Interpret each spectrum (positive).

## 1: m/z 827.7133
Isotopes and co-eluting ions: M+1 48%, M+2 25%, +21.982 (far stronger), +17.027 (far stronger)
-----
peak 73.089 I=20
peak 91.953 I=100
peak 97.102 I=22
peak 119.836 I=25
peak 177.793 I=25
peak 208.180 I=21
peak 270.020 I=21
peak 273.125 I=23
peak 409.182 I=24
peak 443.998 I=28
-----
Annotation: Best ion formula, uncertain: C53H95O6+. Another ion of the same compound would help confirm this. Much of the strong signal is not assigned to this ion. Elutes at 19.9 min. CE 27.5.

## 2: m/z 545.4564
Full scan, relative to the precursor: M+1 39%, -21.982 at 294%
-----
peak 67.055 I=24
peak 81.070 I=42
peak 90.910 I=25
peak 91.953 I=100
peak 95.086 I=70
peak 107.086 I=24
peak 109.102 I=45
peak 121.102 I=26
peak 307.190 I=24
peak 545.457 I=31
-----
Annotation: The ion is C33H62NaO4+. Another ion of the same compound would help confirm this. Confidence 0.98. Elutes at 19.9 min. CE 27.5.
Peak formulas, by exact mass: 67.055 C5H7+; 81.070 C6H9+; 95.086 C7H11+; 107.086 C8H11+; 109.102 C8H13+; 121.102 C9H13+; 307.190 C16H28NaO4+; 545.457 C33H62NaO4+ (precursor)

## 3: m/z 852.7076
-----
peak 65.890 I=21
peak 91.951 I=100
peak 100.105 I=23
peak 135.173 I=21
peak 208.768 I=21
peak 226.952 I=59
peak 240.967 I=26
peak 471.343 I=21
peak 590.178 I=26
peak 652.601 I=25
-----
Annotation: Best ion formula, uncertain: C52H95NNaO6+. Another ion of the same compound would help confirm this. Much of the strong signal is not assigned to this ion. The spectrum may be mixed. Elutes at 19.9 min. CE 27.5.

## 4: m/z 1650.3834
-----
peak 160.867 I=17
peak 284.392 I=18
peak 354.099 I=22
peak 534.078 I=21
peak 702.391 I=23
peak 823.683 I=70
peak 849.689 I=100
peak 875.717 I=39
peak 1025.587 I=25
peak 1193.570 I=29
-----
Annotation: Best ion formula, uncertain: C106H185O12+. Another ion of the same compound would help confirm this. Much of the strong signal is not assigned to this ion. Elutes at 19.8 min. CE 27.5.

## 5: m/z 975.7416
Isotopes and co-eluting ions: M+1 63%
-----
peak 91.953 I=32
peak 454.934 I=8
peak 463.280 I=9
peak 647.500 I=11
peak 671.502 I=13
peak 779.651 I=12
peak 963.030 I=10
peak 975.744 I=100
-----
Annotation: Best ion formula, uncertain: C63H100NaO6+. A better scan would help confirm this. Elutes at 19.9 min. CE 27.5.

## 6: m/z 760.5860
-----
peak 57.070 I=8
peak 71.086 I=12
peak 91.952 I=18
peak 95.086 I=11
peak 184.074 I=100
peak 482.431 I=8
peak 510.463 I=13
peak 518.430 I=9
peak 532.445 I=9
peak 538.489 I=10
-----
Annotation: Ion C42H83NO8P+, likely [M+H]+ of C42H82NO8P; structure open. Class: Glycerophospholipids. Confidence 0.74. The spectrum may be mixed. Elutes at 19.9 min. CE 27.5.
Peak formulas, by exact mass: 57.070 C4H9+; 71.086 C5H11+; 95.086 C7H11+; 184.074 C5H15NO4P+

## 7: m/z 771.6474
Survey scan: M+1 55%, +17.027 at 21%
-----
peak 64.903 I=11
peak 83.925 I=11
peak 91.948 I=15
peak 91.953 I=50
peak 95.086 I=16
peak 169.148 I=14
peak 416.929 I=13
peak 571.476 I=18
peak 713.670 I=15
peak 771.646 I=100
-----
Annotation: The ion is C47H88NaO6+. Another ion of the same compound would help confirm this. Much of the strong signal is not assigned to this ion. Elutes at 20.0 min. CE 27.5.

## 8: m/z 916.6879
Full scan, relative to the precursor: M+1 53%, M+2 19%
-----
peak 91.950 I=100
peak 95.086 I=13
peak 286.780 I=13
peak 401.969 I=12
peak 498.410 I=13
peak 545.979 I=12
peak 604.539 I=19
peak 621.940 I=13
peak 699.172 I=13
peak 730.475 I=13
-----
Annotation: By mass alone: 95.086 C7H11+. Elutes at 19.9 min. CE 27.5.

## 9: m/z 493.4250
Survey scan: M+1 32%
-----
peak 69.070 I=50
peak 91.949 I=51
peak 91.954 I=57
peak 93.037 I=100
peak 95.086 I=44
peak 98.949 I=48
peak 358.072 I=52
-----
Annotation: Best ion formula, uncertain: C31H57O4+. Much of the strong signal is not assigned to this ion. Elutes at 19.9 min. CE 27.5.

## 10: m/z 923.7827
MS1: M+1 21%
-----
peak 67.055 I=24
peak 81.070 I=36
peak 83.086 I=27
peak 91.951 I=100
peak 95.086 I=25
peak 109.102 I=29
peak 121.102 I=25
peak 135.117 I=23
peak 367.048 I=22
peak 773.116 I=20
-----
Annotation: The ion is C58H103N2O6+. Another ion of the same compound would help confirm this. Elutes at 19.9 min. CE 27.5.

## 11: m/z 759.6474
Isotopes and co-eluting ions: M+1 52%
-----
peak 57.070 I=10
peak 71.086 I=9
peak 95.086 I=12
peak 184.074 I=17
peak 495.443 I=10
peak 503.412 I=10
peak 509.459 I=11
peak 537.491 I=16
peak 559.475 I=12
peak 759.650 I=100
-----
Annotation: Formula candidates: C48H87O6+ (score 0.51, explains 96%). If right, neutral C48H86O6, [M+H]+. If C48H87O6+: fragment formulas: 559.475 C36H63O4+, 537.491 C34H65O4+, 509.459 C32H61O4+, 503.412 C32H55O4+, 495.443 C31H59O4+, 95.086 C7H11+, 71.086 C5H11+, 57.070 C4H9+. Elutes at 20.0 min. CE 27.5.

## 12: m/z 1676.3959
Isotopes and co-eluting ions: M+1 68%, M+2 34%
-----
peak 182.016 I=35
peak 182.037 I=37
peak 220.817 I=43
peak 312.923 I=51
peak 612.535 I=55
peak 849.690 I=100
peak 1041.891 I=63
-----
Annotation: The ion is C106H188NaO12+. Another ion of the same compound would help confirm this. Much of the strong signal is not assigned to this ion. Elutes at 19.9 min. CE 27.5.

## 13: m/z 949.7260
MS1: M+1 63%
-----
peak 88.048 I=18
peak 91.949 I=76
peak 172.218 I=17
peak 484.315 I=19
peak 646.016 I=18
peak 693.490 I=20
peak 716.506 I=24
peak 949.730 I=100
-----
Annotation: Best ion formula, uncertain: C61H98NaO6+. A better scan would help confirm this. Elutes at 19.8 min. CE 27.5.

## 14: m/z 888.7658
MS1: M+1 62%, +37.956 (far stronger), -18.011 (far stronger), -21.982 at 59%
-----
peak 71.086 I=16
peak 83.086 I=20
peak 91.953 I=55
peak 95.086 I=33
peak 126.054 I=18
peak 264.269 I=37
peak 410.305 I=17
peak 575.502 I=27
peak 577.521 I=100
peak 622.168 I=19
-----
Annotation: The ion is C55H102NO7+. A better scan would help confirm this. Confidence 0.91. Elutes at 19.9 min. CE 27.5.
Peak formulas, by exact mass: 71.086 C5H11+; 83.086 C6H11+; 95.086 C7H11+; 264.269 C18H34N+; 410.305 C27H40NO2+; 575.502 C37H67O4+; 577.521 C37H69O4+

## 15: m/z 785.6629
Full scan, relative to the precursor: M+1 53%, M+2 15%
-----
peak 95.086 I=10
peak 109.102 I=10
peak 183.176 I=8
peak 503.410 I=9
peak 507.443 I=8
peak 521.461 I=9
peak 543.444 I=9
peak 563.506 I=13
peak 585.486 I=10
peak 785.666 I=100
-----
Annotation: By mass alone: 109.102 C8H13+, 95.086 C7H11+. Elutes at 20.0 min. CE 27.5.

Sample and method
Species: Mus musculus
Acquired on: Thermo Q Exactive Orbitrap
Study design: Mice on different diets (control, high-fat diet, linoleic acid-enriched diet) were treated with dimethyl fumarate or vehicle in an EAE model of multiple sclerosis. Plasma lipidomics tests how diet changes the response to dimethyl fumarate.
Treatment: vehicle
Material: blood plasma
Medium: linoleic acid-enriched diet
This injection: sample source: Plasma; diet: LA
Project: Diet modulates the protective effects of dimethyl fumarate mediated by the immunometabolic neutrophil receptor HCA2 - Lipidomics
